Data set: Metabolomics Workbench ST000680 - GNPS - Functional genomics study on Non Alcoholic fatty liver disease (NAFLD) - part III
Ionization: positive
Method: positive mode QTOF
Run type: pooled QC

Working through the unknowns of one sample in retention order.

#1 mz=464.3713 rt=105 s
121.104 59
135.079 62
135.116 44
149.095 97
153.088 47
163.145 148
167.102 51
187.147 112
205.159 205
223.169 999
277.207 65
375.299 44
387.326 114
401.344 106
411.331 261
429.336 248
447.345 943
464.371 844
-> Main product ions: 447.345 C28H47O4+, 429.336 C28H45O3+, 387.326 C26H43O2+, 223.169 C14H23O2+, 205.159 C14H21O+, 187.147 C14H19+. Likely formula C28H46O4 ([M+NH4]+, ion C28H50NO4+).

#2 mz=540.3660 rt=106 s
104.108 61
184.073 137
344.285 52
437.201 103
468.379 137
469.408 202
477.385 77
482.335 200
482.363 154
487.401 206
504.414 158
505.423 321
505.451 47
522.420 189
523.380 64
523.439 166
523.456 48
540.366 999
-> Peaks explained: 468.379 C24H55NO5P+, 184.073 C5H15NO4P+. Best ion formula, uncertain: C26H55NO8P+.

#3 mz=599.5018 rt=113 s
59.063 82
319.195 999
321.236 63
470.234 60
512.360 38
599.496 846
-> Best ion formula, uncertain: C34H67N2O6+. Another ion of the same compound would help confirm this.

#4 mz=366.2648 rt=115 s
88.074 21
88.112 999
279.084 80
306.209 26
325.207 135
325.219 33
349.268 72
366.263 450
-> Small ions: 88.112 C5H14N+. Ranked ion formulas (unconfirmed): C21H36NO4+ (score 0.36, explains 40%). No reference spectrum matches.

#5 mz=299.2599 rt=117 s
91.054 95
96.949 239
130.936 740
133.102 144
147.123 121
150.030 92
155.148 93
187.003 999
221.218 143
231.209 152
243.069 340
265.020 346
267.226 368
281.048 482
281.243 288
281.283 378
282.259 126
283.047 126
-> Small ions: 91.054 C7H7+. Formula: undetermined. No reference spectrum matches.

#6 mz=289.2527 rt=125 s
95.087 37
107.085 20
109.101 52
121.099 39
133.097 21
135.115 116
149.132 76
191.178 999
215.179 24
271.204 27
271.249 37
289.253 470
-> Best ion formula, uncertain: C20H33O+. This spectrum alone may not be enough to confirm it.

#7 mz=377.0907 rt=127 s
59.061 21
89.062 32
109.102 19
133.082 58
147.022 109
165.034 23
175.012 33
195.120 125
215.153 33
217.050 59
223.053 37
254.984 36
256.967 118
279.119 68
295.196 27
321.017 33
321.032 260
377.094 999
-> Small ions: 109.102 C8H13+, 59.061 C2H7N2+. Formula: undetermined. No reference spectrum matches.

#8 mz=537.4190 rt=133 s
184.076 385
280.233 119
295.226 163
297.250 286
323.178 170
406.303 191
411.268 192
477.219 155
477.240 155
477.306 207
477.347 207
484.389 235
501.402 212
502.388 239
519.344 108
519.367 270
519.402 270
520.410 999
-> Formula: undetermined. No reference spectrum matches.

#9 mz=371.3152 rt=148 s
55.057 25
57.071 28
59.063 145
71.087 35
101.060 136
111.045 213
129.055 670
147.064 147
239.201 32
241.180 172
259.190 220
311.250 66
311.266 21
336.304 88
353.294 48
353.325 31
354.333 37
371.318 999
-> Ranked ion formulas (unconfirmed): C22H43O4+ (score 0.65, explains 52%). If right, neutral C22H42O4, [M+H]+. Under C22H43O4+: peaks explained: 259.190 C14H27O4+, 129.055 C6H9O3+, 111.045 C6H7O2+. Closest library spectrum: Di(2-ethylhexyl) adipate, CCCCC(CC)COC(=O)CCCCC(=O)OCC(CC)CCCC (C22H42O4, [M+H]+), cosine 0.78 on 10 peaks; too weak to name it.

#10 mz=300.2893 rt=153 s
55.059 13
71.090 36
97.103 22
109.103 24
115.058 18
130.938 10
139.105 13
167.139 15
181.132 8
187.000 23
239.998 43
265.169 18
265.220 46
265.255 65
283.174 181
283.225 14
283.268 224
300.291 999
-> Best ion formula, uncertain: C18H38NO2+.

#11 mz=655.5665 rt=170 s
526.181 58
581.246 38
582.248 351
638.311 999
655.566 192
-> Best ion formula, uncertain: C38H75N2O6+. Another ion of the same compound would help confirm this. Some main peaks are unassigned, so the spectrum may be mixed.

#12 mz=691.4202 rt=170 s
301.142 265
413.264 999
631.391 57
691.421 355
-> Likely formula C40H60O8 ([M+Na]+, ion C40H60NaO8+).

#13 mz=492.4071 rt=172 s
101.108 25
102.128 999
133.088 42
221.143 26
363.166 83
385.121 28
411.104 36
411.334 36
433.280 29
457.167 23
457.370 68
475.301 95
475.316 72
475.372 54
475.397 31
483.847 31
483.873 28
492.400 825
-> Small ions: 102.128 C6H16N+. Ranked ion formulas (unconfirmed): C30H54NO4+ (score 0.12, explains 30%). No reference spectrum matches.

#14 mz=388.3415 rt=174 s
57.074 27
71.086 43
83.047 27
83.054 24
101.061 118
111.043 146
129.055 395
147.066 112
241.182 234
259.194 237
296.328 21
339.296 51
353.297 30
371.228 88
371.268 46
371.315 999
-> Neutral losses: NH3 to 371.315. Ranked ion formulas (unconfirmed): C22H46NO4+ (score 0.85, explains 48%). Under C22H46NO4+: fragments: 371.315 C22H43O4+, 147.066 C6H11O4+, 129.055 C6H9O3+, 111.043 C6H7O2+. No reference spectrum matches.

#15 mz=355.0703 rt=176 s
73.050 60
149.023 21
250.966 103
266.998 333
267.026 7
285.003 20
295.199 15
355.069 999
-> Likely siloxane background ion.

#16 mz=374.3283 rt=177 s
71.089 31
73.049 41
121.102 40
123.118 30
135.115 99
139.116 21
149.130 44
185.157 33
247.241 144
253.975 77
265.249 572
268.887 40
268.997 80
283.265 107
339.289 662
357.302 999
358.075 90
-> Neutral losses: NH3 to 357.302, H2O + NH3 to 339.289, C3H9NO2 to 283.265. Best ion formula, uncertain: C21H44NO4+. Another ion of the same compound would help confirm this.

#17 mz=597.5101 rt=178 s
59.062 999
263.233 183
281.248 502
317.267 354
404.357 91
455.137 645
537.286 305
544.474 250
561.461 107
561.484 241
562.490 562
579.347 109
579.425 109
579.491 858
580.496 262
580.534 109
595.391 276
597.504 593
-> Best ion formula, uncertain: C36H69O6+. Another ion of the same compound would help confirm this.

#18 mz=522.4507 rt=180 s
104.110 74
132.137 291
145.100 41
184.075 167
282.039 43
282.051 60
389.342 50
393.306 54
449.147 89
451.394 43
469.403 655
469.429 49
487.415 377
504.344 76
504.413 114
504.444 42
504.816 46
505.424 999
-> Neutral losses: NH3 to 505.424. Ranked ion formulas (unconfirmed): C32H60NO4+ (score 0.91, explains 53%). Under C32H60NO4+: fragment formulas: 505.424 C32H57O4+, 487.415 C32H55O3+, 469.403 C32H53O2+, 451.394 C32H51O+, 389.342 C26H45O2+, 145.100 C11H13+. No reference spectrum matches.

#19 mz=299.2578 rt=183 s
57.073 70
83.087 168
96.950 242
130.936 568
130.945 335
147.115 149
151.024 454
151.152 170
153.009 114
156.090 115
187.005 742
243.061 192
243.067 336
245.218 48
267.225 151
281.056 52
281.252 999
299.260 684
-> Best ion formula, uncertain: C18H35O3+. This scan alone may not settle the call. Some main peaks are unassigned, so the spectrum may be mixed.

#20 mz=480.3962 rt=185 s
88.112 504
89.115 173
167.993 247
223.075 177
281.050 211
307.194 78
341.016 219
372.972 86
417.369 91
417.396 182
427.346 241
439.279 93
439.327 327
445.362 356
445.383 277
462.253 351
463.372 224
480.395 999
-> Small ions: 88.112 C5H14N+. Formula: undetermined. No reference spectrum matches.

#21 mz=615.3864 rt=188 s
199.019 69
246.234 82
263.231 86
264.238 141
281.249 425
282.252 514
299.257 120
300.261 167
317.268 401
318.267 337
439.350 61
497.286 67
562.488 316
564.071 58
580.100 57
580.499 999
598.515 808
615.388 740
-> Best ion formula, uncertain: C34H56NaO8+. Another ion of the same compound would help confirm this.

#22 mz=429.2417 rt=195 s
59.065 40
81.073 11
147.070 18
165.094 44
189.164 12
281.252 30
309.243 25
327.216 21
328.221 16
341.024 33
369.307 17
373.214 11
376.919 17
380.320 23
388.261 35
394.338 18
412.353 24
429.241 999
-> Best ion formula, uncertain: C24H38KO4+. Another ion of the same compound would help confirm this.

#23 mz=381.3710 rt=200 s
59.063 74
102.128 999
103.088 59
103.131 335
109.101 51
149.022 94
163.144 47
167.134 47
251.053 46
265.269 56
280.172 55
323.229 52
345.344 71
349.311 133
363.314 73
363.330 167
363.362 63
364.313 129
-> Small ions: 109.101 C8H13+, 102.128 C6H16N+. Formula: undetermined. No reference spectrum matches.

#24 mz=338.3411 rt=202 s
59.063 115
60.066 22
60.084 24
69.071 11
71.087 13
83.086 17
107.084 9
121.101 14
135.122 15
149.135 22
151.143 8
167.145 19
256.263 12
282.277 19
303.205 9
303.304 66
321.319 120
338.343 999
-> Neutral losses: H2O + NH3 to 303.304, C4H8 to 282.277. Composition C22H44NO+; not identified further. This scan alone may not settle the call.

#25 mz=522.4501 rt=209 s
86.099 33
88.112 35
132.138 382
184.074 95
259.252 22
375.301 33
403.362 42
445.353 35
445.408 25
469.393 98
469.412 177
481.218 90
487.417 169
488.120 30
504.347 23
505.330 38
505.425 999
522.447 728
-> Small ions: 132.138 C7H18NO+. Ranked ion formulas (unconfirmed): C32H60NO4+ (score 0.56, explains 54%). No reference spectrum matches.
